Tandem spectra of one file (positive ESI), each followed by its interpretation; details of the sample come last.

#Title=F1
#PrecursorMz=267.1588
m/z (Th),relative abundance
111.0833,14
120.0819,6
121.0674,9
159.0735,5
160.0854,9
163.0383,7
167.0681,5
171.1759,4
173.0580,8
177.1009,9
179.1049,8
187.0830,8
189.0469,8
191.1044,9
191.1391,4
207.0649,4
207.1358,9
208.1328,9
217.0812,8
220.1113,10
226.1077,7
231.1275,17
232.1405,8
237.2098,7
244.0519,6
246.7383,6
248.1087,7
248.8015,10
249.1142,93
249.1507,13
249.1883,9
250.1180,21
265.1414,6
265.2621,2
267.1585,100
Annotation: Tentative composition C15H23O4+. This scan alone may not settle the call. Eluted at 158 s.

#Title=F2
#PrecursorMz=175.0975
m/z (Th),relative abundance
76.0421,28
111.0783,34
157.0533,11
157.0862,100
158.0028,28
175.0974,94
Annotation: Ion formula C8H15O4+; adduct and structure open. This scan alone may not settle the call. Eluted at 158 s.

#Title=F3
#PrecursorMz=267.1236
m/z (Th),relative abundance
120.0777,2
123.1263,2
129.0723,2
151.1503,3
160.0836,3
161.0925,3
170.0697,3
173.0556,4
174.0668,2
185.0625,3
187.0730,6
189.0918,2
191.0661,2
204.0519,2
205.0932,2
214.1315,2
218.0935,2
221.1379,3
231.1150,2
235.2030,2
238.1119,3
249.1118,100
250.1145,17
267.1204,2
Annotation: C14H19O5+; most likely C14H18O5 as [M+H]+. No structure assigned. This scan alone may not settle the call. Confidence 0.71. Eluted at 163 s.
Assigned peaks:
  m/z 249.1118 C14H17O4+ loss of H2O
  m/z 267.1204 C14H19O5+ (precursor)

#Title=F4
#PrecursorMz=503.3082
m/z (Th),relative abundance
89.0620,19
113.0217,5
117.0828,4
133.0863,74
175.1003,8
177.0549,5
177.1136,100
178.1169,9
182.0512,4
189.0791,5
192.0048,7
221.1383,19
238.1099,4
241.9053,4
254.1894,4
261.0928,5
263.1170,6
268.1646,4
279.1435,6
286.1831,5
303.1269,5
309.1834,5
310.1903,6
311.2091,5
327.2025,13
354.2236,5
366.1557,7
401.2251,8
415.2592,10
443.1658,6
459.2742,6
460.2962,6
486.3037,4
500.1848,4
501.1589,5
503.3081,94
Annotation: [M+H]+ of C22H46O12, probably undecaethylene glycol, OCCOCCOCCOCCOCCOCCOCCOCCOCCOCCOCCO. Confidence 0.83. Eluted at 165 s.
Ranked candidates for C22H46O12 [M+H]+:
  undecaethylene glycol, OCCOCCOCCOCCOCCOCCOCCOCCOCCOCCOCCO, p=0.83
  none of these, p=0.17
Assigned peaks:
  m/z 133.0863 C6H13O3+
  m/z 177.0549 C10H9O3+
  m/z 177.1136 C8H17O4+
  m/z 221.1383 C10H21O5+
  m/z 303.1269 C10H23O10+
  m/z 327.2025 C14H31O8+
  m/z 503.3081 C22H47O12+ (precursor)

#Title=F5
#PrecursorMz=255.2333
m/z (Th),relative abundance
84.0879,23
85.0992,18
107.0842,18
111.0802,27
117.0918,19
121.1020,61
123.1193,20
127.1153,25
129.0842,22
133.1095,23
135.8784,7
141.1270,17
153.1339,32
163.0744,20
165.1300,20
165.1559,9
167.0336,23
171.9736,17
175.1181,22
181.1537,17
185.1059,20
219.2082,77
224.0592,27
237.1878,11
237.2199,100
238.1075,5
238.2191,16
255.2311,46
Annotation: C16H31O2+; most likely C16H30O2 as [M+H]+. No structure assigned. Eluted at 165 s.

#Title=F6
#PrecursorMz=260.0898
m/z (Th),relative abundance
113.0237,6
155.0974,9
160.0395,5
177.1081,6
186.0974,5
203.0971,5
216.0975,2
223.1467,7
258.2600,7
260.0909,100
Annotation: Tentative composition C12H15NNaO4+. This scan alone may not settle the call. Eluted at 166 s.

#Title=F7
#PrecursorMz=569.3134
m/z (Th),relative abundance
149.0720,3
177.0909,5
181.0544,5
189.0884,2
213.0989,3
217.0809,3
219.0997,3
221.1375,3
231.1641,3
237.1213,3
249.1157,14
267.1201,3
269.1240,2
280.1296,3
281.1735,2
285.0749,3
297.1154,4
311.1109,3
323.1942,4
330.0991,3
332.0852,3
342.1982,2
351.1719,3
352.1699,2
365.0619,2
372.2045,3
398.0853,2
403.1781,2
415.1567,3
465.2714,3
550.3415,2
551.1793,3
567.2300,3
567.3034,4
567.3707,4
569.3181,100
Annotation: Tentative composition C24H50NaO13+. This ion alone may not settle the call. Eluted at 167 s.

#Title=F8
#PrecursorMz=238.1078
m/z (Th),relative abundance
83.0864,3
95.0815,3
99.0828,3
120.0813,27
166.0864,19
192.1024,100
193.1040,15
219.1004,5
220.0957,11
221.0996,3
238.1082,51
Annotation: [M+H]+ of C12H15NO4; best candidate, uncertain: N-lactoyl-phenylalanine, CC(O)C(=O)NC(Cc1ccccc1)C(=O)O. Confidence 0.60. Eluted at 169 s.
Ranked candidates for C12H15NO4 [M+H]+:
  N-lactoyl-phenylalanine, CC(O)C(=O)NC(Cc1ccccc1)C(=O)O, p=0.60
  3-hydroxypropionyl phenylalanine, O=C(CCO)NC(Cc1ccccc1)C(=O)O, p=0.07
  none of these, p=0.33
Assigned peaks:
  m/z 120.0813 C8H10N+
  m/z 166.0864 C9H12NO2+ loss of C3H4O2
  m/z 192.1024 C11H14NO2+ loss of CH2O2
  m/z 220.0957 C12H14NO3+ loss of H2O
  m/z 238.1082 C12H16NO4+ (precursor)

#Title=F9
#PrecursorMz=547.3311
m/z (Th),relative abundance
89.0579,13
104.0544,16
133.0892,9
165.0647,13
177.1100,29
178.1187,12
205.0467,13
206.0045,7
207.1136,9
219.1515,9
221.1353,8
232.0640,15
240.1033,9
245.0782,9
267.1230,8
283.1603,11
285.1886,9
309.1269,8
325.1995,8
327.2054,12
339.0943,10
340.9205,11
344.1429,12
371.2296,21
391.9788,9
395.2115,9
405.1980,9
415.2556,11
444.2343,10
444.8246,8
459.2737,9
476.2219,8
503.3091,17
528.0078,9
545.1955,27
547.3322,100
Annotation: Tentative composition C24H51O13+. This scan alone may not settle the call. Eluted at 169 s.

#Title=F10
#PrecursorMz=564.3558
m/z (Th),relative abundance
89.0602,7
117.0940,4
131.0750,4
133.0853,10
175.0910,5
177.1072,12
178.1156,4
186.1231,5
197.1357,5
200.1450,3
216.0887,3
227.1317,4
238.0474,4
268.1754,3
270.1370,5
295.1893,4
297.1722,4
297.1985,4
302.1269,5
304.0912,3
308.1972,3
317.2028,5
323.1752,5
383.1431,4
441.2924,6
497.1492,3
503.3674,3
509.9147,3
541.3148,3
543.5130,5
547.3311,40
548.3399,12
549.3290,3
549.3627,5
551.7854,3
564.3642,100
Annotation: Losses from the precursor: NH3 to 547.3311. By mass alone: 89.0602 C4H9O2+. Commonly read as 89.0602 (polyethylene glycol unit), though other structures fit. Eluted at 170 s.

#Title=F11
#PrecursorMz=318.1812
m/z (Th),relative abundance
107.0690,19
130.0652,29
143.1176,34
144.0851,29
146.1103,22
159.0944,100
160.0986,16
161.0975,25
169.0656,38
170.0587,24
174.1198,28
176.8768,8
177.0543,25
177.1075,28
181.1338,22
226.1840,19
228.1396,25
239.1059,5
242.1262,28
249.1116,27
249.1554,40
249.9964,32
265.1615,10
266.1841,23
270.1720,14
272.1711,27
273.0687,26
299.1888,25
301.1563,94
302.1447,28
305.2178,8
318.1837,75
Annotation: Tentative composition C17H24N3O3+. Eluted at 171 s.

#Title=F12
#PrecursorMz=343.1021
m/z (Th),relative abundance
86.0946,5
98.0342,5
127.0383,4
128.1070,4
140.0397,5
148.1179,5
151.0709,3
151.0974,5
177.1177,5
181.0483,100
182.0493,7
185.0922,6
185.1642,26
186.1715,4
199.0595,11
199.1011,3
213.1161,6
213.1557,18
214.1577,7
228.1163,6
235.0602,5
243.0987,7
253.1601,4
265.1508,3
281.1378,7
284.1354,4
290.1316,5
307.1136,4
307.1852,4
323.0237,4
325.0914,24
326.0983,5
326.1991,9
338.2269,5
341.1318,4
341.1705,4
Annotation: Tentative composition C15H19O9+. Confidence 0.75. Eluted at 172 s.
Assigned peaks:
  m/z 181.0483 C9H9O4+
  m/z 199.0595 C9H11O5+
  m/z 235.0602 C12H11O5+
  m/z 325.0914 C15H17O8+ loss of H2O

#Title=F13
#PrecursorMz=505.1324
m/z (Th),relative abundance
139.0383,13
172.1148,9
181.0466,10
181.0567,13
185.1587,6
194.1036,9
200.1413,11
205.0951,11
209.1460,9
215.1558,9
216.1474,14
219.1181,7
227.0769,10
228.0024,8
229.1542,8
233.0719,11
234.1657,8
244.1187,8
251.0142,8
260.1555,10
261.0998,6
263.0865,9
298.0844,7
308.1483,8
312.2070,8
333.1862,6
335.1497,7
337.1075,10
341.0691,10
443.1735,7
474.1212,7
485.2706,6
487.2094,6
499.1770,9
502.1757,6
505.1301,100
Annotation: Tentative composition C22H26NaO12+. This scan alone may not settle the call. Eluted at 173 s.

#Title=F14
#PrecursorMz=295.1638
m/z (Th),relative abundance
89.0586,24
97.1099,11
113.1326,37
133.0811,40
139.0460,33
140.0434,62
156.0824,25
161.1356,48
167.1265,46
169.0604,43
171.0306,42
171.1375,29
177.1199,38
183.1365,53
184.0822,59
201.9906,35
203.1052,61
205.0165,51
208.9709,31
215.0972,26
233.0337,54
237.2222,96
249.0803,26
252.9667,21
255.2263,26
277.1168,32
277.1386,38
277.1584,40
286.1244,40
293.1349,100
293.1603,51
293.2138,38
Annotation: By mass alone: 113.1326 C8H17+, 89.0586 C4H9O2+. Commonly read as 89.0586 (polyethylene glycol unit), though other structures fit. Eluted at 173 s.

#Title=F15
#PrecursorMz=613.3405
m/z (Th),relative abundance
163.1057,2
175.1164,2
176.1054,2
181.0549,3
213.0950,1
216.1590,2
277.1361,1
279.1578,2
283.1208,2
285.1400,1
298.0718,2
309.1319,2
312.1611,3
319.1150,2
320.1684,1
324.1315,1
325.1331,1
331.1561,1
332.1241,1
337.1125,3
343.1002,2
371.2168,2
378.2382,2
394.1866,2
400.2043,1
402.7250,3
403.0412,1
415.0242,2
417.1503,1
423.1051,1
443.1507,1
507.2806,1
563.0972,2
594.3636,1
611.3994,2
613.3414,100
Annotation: Tentative composition C26H54NaO14+. This ion alone may not settle the call. Eluted at 175 s.

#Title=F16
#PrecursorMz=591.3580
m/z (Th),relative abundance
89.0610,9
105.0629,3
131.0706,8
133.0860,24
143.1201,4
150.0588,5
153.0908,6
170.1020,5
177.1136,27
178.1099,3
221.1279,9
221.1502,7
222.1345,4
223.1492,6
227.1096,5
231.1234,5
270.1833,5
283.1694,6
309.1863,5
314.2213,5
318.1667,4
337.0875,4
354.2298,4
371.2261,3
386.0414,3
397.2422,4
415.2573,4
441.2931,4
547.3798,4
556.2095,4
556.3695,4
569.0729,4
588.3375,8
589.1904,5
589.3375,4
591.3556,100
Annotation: Tentative composition C26H55O14+. Eluted at 176 s.

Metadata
Organism or sample type: Homo sapiens
Instrument: maXis
Preparation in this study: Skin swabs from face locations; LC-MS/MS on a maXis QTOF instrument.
Run details: material: facial skin swab; time: day 14, 4 hours after use; treatment: Colgate facial cleanser
Data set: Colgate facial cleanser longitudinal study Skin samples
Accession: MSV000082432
